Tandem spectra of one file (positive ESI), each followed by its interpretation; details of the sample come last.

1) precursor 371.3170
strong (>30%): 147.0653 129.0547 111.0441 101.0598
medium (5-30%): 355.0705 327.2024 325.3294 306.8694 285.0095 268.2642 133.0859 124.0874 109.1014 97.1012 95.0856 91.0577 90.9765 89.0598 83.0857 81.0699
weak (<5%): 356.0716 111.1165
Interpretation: [M+H]+ of C22H42O4; best candidate, uncertain: Di(2-ethylhexyl) adipate, CCCCC(CC)COC(=O)CCCCC(=O)OCC(CC)CCCC. Class: Fatty Acyls. This scan alone may not settle the call. Confidence 0.69. RT 520 s.
Chance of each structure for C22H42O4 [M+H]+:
  Di(2-ethylhexyl) adipate, CCCCC(CC)COC(=O)CCCCC(=O)OCC(CC)CCCC: 0.69
  Dioctyl adipate, CCCCCCCCOC(=O)CCCCC(=O)OCCCCCCCC: 0.06
  none of these: 0.25
Annotated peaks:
  81.0699: C6H9+
  83.0857: C6H11+
  95.0856: C7H11+
  97.1012: C7H13+
  101.0598: C5H9O2+
  109.1014: C8H13+
  111.0441: C6H7O2+
  111.1165: C8H15+
  129.0547: C6H9O3+
  147.0653: C6H11O4+

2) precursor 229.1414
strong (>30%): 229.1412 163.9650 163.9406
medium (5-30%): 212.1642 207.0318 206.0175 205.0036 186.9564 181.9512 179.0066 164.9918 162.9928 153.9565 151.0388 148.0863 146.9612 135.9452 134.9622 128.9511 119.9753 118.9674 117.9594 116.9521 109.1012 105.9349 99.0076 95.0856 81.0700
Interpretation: Ion formula C12H21O4+; adduct and structure open. This scan alone may not settle the call. Much of the strong signal is not assigned to this ion. RT 520 s.

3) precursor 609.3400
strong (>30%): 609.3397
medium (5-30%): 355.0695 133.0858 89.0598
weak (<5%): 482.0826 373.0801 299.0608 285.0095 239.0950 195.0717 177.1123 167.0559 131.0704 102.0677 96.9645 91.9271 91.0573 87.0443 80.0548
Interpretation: Likely siloxane background ion. This scan alone may not settle the call. Confidence 0.93. RT 521 s.

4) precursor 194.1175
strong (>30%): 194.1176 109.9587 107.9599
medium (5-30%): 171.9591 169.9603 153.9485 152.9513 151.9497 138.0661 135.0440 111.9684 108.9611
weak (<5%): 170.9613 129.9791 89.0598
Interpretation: Ion formula C11H16NO2+; adduct and structure open. This scan alone may not settle the call. Much of the strong signal is not assigned to this ion. RT 521 s.

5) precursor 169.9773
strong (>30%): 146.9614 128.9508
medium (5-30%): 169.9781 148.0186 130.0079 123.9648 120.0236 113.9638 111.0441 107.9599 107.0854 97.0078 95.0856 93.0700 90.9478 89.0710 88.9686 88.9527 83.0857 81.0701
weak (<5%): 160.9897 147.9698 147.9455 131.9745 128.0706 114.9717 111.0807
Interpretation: Likely metal adduct ion. Confidence 0.53. RT 522 s.

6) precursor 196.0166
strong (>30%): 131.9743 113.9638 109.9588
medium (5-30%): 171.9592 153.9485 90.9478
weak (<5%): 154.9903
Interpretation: Likely inorganic or metal-containing ion. Confidence 0.80. RT 522 s.

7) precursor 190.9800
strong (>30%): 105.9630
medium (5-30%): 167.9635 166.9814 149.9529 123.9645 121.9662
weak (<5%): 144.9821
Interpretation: Likely inorganic or metal-containing ion. Confidence 0.80. RT 522 s.

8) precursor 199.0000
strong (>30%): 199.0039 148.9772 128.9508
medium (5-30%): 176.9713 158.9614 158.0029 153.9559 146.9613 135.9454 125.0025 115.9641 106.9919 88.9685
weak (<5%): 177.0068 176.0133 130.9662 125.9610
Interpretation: Likely inorganic or metal-containing ion. Confidence 0.80. RT 523 s.

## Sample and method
MS platform: Q Exactive
Run type: blank
Data set: ONR RatStudy
Tags: Sleep Deprivation
Accession: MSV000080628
